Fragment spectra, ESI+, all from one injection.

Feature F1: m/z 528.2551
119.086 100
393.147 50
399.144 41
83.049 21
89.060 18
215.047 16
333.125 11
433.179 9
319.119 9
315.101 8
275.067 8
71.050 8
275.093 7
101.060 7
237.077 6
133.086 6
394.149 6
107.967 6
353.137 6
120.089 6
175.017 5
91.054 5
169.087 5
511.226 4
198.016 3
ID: By mass alone: 133.086 C6H13O3+, 119.086 C9H11+, 101.060 C5H9O2+, 89.060 C4H9O2+, 83.049 C5H7O+, 71.050 C4H7O+. Commonly read as 89.060 (polyethylene glycol unit), though other structures fit. It comes off at 340 s.

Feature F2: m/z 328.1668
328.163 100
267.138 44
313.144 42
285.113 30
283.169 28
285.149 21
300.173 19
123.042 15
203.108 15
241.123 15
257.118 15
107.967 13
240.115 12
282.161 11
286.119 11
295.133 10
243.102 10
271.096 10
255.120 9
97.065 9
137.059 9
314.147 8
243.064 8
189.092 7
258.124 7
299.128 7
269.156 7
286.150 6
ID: Mass differences fit CO to 300.173, CH2O2 to 282.161. By mass alone: 97.065 C6H9O+. It comes off at 363 s.

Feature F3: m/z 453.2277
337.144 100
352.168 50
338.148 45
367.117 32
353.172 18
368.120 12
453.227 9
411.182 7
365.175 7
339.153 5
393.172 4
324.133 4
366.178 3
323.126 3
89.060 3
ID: Fragments: 367.117 C21H19O6+, 337.144 C21H21O4+. Likely formula C27H32O6 ([M+H]+, ion C27H33O6+). It comes off at 346 s.

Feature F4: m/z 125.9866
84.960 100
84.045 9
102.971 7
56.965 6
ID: Likely calcium adduct ion: CaC3H4NO2+. It comes off at 363 s.

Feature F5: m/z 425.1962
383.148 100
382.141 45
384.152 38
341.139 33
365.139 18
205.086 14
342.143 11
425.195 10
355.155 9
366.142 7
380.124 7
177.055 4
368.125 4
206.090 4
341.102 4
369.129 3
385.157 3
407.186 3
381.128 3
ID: Best ion formula, uncertain: C25H29O6+. This ion alone may not settle the call. It comes off at 348 s.

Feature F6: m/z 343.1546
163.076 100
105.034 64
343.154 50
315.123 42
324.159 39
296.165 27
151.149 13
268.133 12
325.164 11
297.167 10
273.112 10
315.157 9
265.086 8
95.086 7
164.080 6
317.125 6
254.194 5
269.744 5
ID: Mass differences fit C2H4 to 315.123. Likely Di(propylene glycol) dibenzoate, CC(COCC(C)OC(=O)c1ccccc1)OC(=O)c1ccccc1 or a close isomer (C20H22O5, [M+H]+). A better scan would help confirm this. It comes off at 340 s.
Chance of each structure for C20H22O5 [M+H]+: Di(propylene glycol) dibenzoate, CC(COCC(C)OC(=O)c1ccccc1)OC(=O)c1ccccc1: 45%; 2-(2-benzoyloxypropoxy)propyl benzoate, CC(COC(=O)c1ccccc1)OCC(C)OC(=O)c1ccccc1: 17%; something else: 38%

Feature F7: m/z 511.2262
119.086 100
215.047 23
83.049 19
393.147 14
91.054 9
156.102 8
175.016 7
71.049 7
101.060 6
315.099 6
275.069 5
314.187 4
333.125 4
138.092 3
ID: Fragments: 393.147 C20H26O6P+, 215.047 C9H12O4P+, 175.016 C6H8O4P+, 119.086 C9H11+, 91.054 C7H7+, 83.049 C5H7O+. Best ion formula, uncertain: C29H36O6P+. It comes off at 340 s.
Chance of each structure for C29H35O6P [M+H]+: CC(C)(c1ccccc1)c1ccc(OP2(=O)OCC(CO)(CO)CO2)c(C(C)(C)c2ccccc2)c1 (in silico): 10%; something else: 90%

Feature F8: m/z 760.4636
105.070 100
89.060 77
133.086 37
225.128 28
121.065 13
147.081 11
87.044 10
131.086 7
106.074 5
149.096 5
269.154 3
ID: By mass alone: 133.086 C6H13O3+, 131.086 C10H11+, 121.065 C8H9O+, 105.070 C8H9+, 89.060 C4H9O2+, 87.044 C4H7O2+. Commonly read as 133.086 (polyethylene glycol unit), 89.060 (polyethylene glycol unit), though other structures fit. It comes off at 362 s.

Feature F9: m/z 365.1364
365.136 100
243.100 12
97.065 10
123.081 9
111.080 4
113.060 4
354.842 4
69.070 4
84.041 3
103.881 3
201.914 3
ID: Fragment formulas: 243.100 C13H16NaO3+, 97.065 C6H9O+. Best ion formula, uncertain: C20H22NaO5+. It comes off at 358 s.
Chance of each structure for C20H22O5 [M+Na]+: CCOc1cc2c(cc1OCC)C(c1ccc(OC)cc1)OC(=O)C2: 5%; 2-(3,4-dipropoxybenzoyl)benzoic acid, CCCOc1ccc(C(=O)c2ccccc2C(=O)O)cc1OCCC: 4%; CCOC(=O)Cc1ccc(-c2ccc(C(O)C(=O)OCC)cc2)cc1 (in silico): 3%; something else: 88%

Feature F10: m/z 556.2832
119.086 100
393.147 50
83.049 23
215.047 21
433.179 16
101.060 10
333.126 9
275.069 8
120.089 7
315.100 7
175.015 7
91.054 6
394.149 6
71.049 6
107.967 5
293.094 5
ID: By mass alone: 119.086 C9H11+, 101.060 C5H9O2+, 91.054 C7H7+, 83.049 C5H7O+, 71.049 C4H7O+. It comes off at 340 s.

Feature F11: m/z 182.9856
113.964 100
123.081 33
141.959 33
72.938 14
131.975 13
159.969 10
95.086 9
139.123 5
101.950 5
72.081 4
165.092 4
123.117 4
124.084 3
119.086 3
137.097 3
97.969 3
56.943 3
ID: Likely iron adduct ion: FeC5H7N2O2+. It comes off at 341 s.

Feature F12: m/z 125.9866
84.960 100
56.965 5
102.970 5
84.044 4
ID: Likely calcium adduct ion: CaC3H4NO2+. It comes off at 337 s.

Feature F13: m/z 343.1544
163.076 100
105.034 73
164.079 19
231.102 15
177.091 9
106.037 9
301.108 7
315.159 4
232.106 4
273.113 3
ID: Assigned ions: 315.159 C19H23O4+, 301.108 C17H17O5+, 231.102 C14H15O3+, 177.091 C11H13O2+, 163.076 C10H11O2+, 105.034 C7H5O+. [M+H]+ of C20H22O5; best candidate, uncertain: Di(propylene glycol) dibenzoate, CC(COCC(C)OC(=O)c1ccccc1)OC(=O)c1ccccc1. Likely class: Benzene and substituted derivatives. It comes off at 362 s.
Chance of each structure for C20H22O5 [M+H]+: Di(propylene glycol) dibenzoate, CC(COCC(C)OC(=O)c1ccccc1)OC(=O)c1ccccc1: 59%; 2-(2-benzoyloxypropoxy)propyl benzoate, CC(COC(=O)c1ccccc1)OCC(C)OC(=O)c1ccccc1: 11%; 3-(3-benzoyloxypropoxy)propyl benzoate, O=C(OCCCOCCCOC(=O)c1ccccc1)c1ccccc1: 10%; 2-(1-benzoyloxypropan-2-yloxy)propyl benzoate, CC(COC(=O)c1ccccc1)OC(C)COC(=O)c1ccccc1: 9%; something else: 11%

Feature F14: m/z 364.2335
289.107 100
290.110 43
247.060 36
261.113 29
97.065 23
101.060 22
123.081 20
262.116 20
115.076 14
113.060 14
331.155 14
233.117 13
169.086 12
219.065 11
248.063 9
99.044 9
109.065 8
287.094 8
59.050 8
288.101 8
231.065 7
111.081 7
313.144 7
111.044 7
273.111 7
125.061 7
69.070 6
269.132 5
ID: Best ion formula, uncertain: C17H34NO7+. A better scan would help confirm this. Some main peaks are unassigned, so the spectrum may be mixed. It comes off at 348 s.

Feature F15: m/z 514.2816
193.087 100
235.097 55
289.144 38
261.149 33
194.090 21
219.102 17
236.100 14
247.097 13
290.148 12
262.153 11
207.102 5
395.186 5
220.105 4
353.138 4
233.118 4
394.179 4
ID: Main product ions: 289.144 C17H21O4+, 261.149 C16H21O3+, 247.097 C14H15O4+, 235.097 C13H15O4+, 219.102 C13H15O3+, 193.087 C11H13O3+. Best ion formula, uncertain: C29H40NO7+. It comes off at 342 s.

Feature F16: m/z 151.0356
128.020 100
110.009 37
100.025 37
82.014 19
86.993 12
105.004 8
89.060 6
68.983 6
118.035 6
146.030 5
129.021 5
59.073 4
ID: Likely magnesium adduct ion: MgC5H7N2O2+. It comes off at 341 s.

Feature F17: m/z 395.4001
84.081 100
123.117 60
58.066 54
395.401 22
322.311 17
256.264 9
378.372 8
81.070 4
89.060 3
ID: Main product ions: 322.311 C21H40NO+, 123.117 C9H15+, 84.081 C5H10N+, 58.066 C3H8N+. Likely N-(2,2,6,6-tetramethylpiperidin-4-yl)hexadecanamide, CCCCCCCCCCCCCCCC(=O)NC1CC(C)(C)NC(C)(C)C1 or a close isomer (C25H50N2O, [M+H]+). Likely class: Fatty Acyls. It comes off at 348 s.
Chance of each structure for C25H50N2O [M+H]+: N-(2,2,6,6-tetramethylpiperidin-4-yl)hexadecanamide, CCCCCCCCCCCCCCCC(=O)NC1CC(C)(C)NC(C)(C)C1: 71%; something else: 29%

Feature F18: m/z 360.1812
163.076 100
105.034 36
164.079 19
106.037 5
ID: Fragments: 163.076 C10H11O2+, 105.034 C7H5O+. [M+NH4]+ of C20H22O5; best candidate, uncertain: Di(propylene glycol) dibenzoate, CC(COCC(C)OC(=O)c1ccccc1)OC(=O)c1ccccc1. Likely class: Benzene and substituted derivatives. It comes off at 357 s.
Chance of each structure for C20H22O5 [M+NH4]+: Di(propylene glycol) dibenzoate, CC(COCC(C)OC(=O)c1ccccc1)OC(=O)c1ccccc1: 63%; 2-(2-benzoyloxypropoxy)propyl benzoate, CC(COC(=O)c1ccccc1)OCC(C)OC(=O)c1ccccc1: 14%; 2-(1-benzoyloxypropan-2-yloxy)propyl benzoate, CC(COC(=O)c1ccccc1)OC(C)COC(=O)c1ccccc1: 6%; 3-(3-benzoyloxypropoxy)propyl benzoate, O=C(OCCCOCCCOC(=O)c1ccccc1)c1ccccc1: 4%; something else: 13%

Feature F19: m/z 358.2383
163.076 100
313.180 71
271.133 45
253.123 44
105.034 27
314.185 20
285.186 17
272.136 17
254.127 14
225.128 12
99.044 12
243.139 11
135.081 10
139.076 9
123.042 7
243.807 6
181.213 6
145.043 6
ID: Mass differences fit C2H7N to 313.180. Main product ions: 313.180 C20H25O3+, 271.133 C17H19O3+, 163.076 C10H11O2+. Best ion formula, uncertain: C22H32NO3+. It comes off at 342 s.

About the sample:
Species: Homo sapiens
Instrument: Q Exactive
Study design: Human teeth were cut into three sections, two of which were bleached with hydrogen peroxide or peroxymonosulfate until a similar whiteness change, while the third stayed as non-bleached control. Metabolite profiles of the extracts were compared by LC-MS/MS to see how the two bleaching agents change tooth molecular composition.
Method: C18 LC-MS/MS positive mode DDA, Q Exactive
Material: tooth crown (enamel and dentin)
Treatment: peroxymonosulfate bleaching
Title: phase 3 300 human teeth samples
MassIVE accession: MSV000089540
